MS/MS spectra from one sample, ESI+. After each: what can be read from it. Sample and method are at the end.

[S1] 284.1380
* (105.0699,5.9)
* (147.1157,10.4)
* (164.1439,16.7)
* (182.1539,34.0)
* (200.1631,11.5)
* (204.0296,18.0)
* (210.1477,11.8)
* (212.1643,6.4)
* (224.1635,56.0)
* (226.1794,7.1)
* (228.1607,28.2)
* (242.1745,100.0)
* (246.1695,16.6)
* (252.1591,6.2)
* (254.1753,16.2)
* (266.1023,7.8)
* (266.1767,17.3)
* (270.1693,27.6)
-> By mass alone: 164.1439 C11H18N+, 105.0699 C8H9+. Eluted at 3.5 min.

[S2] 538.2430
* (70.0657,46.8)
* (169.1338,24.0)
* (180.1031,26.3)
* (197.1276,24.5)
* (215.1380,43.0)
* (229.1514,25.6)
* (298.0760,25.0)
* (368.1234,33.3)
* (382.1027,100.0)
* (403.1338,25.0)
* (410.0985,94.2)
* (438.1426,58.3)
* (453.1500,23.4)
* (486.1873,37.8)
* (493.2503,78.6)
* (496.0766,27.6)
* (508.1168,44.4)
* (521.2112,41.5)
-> By mass alone: 70.0657 C4H8N+. Possible markers: 70.0657 (proline immonium). Eluted at 3.5 min.

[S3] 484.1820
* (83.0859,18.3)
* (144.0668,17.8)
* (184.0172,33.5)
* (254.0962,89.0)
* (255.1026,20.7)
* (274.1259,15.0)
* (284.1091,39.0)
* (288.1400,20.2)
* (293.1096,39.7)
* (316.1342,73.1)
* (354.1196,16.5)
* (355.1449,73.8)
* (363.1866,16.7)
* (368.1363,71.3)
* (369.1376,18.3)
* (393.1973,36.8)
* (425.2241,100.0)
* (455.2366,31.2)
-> By mass alone: 83.0859 C6H11+. Eluted at 3.6 min.

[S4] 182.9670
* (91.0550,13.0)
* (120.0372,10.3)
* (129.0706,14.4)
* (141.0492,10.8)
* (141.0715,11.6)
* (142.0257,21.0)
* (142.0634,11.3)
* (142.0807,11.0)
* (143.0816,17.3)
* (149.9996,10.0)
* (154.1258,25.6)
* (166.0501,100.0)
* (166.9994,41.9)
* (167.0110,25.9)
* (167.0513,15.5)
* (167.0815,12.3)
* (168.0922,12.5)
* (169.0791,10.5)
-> No annotation. Eluted at 3.6 min.

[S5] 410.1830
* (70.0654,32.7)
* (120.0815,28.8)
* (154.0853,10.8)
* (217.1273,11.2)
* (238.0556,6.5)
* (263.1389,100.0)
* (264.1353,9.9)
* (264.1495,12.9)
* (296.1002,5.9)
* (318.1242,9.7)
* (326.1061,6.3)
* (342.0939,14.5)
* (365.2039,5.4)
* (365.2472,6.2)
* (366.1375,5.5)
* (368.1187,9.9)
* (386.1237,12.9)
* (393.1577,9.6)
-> Ion formula probably C21H24N5O4+. (p = 0.83). Eluted at 3.6 min.

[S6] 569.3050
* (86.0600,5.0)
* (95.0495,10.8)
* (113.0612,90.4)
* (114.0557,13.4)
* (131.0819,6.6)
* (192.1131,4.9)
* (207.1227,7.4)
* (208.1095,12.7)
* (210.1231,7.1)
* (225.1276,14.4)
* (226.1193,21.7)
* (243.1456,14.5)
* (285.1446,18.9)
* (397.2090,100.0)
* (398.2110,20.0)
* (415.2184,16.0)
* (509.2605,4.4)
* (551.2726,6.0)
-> By mass alone: 131.0819 C5H11N2O2+, 114.0557 C5H8NO2+, 95.0495 C6H7O+, 86.0600 C4H8NO+. Eluted at 3.6 min.

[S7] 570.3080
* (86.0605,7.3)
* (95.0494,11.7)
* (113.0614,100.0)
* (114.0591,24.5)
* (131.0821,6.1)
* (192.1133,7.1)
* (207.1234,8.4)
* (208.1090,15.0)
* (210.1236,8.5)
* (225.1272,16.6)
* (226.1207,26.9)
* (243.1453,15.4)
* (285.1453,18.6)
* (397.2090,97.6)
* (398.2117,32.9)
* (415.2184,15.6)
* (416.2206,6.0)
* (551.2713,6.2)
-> By mass alone: 131.0821 C5H11N2O2+, 95.0494 C6H7O+, 86.0605 C4H8NO+. Eluted at 3.6 min.

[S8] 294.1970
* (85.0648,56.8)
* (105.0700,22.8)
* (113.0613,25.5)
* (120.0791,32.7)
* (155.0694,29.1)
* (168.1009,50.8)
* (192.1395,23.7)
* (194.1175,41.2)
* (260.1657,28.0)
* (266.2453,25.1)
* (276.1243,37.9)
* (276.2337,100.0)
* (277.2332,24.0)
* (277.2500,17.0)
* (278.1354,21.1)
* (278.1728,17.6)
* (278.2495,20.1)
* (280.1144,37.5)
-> By mass alone: 105.0700 C8H9+. Eluted at 3.6 min.

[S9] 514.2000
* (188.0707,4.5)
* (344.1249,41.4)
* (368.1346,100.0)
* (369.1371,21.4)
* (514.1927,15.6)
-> Formula candidates: C26H32N3O6S+ (score 0.11, explains 87%). Eluted at 3.6 min.

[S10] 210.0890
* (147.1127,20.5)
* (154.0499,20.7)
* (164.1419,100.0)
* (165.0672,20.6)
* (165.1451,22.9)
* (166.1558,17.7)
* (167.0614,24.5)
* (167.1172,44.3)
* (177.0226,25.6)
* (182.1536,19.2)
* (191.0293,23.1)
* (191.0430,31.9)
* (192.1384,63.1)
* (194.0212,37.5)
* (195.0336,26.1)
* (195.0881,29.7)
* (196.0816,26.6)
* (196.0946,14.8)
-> Mass differences fit CH3NO to 165.0672. By mass alone: 167.0614 C11H7N2+, 147.1127 C6H15N2O2+. Eluted at 3.6 min.

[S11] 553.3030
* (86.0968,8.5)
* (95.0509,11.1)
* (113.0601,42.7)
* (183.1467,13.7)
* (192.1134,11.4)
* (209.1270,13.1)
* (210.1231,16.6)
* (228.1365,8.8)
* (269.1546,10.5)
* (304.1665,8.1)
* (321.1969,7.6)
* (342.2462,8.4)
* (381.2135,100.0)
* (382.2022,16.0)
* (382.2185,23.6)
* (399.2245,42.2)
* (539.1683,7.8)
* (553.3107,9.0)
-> By mass alone: 113.0601 C6H9O2+, 86.0968 C5H12N+. Eluted at 3.6 min.

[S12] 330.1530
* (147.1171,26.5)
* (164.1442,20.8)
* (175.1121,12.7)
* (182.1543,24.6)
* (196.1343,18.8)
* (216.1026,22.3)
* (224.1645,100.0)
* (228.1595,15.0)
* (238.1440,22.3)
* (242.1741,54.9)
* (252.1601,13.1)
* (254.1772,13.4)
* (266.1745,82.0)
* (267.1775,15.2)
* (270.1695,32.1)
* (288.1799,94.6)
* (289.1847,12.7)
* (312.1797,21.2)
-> By mass alone: 164.1442 C11H18N+, 147.1171 C11H15+. Eluted at 3.7 min.

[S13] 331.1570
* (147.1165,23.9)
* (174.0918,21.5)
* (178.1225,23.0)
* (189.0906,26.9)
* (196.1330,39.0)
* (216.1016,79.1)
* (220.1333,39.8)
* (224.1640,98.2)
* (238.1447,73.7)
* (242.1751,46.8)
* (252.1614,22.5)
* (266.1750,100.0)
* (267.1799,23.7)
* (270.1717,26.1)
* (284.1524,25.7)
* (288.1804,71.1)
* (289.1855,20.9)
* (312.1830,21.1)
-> By mass alone: 147.1165 C11H15+. Eluted at 3.7 min.

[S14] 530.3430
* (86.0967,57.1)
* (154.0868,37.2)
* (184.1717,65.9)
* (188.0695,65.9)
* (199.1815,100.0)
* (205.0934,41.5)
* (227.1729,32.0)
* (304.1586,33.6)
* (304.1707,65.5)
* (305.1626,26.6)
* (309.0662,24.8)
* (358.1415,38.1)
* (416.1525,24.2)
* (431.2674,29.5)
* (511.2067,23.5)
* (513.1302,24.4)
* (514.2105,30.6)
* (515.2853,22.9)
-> By mass alone: 154.0868 C8H12NO2+, 86.0967 C5H12N+. Possible markers: 86.0967 (leucine or isoleucine immonium). Eluted at 3.7 min.

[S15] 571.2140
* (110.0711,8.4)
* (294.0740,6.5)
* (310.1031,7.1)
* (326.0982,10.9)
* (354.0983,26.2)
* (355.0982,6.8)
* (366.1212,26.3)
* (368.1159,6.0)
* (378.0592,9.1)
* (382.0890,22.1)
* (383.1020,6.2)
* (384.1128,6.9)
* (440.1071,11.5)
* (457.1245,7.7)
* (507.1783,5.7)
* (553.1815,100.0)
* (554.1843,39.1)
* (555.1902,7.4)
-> Formula candidates: C30H31N6O4S+ (score 0.17, explains 90%). By mass alone: 110.0711 C5H8N3+. Eluted at 3.8 min.

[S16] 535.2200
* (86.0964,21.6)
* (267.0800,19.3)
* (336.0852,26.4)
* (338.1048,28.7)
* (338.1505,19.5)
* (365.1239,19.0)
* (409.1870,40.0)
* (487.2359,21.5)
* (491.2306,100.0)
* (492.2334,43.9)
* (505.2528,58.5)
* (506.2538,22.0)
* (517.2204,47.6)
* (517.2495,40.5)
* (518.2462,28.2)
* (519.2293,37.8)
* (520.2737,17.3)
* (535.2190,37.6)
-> Mass differences fit CO2 to 491.2306. By mass alone: 86.0964 C5H12N+. Possible markers: 86.0964 (leucine or isoleucine immonium). Eluted at 3.8 min.

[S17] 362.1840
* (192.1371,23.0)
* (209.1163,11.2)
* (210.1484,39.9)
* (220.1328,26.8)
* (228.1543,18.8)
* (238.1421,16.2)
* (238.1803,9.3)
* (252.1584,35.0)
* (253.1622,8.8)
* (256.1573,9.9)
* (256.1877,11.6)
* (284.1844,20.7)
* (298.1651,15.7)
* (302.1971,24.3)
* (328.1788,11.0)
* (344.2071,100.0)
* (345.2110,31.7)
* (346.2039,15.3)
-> Unknown. Eluted at 3.8 min.

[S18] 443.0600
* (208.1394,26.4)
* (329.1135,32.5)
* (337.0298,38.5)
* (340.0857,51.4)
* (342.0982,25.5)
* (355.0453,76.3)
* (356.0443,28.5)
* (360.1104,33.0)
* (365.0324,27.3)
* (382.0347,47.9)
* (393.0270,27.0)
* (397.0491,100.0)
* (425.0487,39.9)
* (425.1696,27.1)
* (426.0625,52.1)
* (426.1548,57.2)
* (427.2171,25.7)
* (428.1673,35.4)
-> Ion formula probably C19H16NaO11+. A better scan would help confirm this. Eluted at 3.8 min.

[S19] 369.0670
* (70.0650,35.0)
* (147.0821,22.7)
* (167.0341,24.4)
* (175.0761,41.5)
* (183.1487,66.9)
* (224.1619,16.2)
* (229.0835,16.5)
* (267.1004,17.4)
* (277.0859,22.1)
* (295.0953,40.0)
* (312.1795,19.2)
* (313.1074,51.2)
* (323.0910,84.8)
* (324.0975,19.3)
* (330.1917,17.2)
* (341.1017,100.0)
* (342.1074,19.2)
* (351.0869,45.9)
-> By mass alone: 70.0650 C4H8N+. Possible markers: 70.0650 (proline immonium). Eluted at 3.8 min.

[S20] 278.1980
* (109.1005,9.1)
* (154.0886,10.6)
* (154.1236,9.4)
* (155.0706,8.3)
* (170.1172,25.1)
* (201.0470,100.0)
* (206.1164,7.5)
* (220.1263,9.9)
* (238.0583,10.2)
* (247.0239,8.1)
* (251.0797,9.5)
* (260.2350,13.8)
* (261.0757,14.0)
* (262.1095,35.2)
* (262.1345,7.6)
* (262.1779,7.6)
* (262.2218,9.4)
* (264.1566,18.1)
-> Not annotated. Eluted at 3.9 min.

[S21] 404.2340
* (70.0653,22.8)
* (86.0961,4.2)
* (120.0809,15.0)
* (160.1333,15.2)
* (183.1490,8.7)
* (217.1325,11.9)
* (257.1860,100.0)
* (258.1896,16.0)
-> By mass alone: 120.0809 C8H10N+, 70.0653 C4H8N+. Possible markers: 120.0809 (phenylalanine immonium), 70.0653 (proline immonium). Eluted at 3.9 min.

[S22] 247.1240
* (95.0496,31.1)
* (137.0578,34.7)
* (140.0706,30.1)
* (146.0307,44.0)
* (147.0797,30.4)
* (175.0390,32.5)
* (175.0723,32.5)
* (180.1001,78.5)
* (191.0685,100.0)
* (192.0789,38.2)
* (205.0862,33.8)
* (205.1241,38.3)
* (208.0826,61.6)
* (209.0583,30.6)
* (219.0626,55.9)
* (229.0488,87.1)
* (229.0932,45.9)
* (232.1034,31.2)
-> Unassigned. Eluted at 3.9 min.

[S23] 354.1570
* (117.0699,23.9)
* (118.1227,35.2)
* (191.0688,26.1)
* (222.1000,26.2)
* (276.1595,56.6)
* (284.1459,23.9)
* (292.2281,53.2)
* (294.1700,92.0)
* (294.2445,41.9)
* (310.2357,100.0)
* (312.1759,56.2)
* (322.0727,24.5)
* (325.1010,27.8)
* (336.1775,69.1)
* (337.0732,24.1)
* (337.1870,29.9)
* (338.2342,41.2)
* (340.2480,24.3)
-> By mass alone: 118.1227 C6H16NO+, 117.0699 C9H9+. Eluted at 4.0 min.

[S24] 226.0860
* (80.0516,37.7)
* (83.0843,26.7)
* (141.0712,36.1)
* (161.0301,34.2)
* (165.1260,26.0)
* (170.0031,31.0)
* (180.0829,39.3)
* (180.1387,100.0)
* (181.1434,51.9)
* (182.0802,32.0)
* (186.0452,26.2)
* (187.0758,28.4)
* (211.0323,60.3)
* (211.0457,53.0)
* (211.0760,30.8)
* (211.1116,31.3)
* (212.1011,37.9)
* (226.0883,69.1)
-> No annotation. Eluted at 4.0 min.

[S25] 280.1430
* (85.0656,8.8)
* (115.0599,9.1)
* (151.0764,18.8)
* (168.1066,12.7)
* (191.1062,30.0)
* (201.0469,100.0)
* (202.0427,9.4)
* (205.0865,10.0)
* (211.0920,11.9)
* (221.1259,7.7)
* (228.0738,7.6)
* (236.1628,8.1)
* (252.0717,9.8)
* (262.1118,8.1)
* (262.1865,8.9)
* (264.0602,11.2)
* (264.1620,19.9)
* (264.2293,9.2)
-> By mass alone: 85.0656 C5H9O+. Eluted at 4.2 min.

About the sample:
Source: Lecanicillium psalliotae
MS platform: Xevo TQ MS
Medium: brown rice
Strain: H35
Data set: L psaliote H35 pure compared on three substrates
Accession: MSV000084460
